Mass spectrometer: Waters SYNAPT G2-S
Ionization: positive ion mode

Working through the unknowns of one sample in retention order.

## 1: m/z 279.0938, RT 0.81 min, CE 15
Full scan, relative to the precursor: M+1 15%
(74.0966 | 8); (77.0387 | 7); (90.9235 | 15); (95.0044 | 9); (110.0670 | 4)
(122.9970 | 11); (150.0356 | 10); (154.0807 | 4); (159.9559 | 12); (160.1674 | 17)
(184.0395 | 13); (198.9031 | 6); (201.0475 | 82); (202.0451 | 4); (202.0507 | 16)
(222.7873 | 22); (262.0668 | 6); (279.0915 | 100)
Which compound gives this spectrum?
[M+H]+ of C18H15OP, probably Triphenylphosphine oxide, O=P(c1ccccc1)(c1ccccc1)c1ccccc1.

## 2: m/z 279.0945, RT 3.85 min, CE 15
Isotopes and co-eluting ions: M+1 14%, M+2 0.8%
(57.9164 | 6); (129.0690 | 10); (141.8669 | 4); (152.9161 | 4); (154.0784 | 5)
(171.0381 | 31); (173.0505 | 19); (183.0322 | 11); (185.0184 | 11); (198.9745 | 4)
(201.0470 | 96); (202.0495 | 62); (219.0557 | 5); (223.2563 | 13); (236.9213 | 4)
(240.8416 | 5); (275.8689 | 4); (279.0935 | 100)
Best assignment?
Composition C18H16OP+; not identified further. A better scan would help confirm this.

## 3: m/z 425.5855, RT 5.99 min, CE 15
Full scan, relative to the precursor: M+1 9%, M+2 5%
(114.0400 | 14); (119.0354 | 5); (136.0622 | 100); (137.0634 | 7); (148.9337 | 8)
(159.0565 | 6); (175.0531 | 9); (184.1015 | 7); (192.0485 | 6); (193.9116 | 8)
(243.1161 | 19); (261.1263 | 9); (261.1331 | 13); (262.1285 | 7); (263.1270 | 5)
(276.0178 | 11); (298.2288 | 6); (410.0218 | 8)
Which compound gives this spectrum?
Likely multiply charged ion. This ion alone may not settle the call.
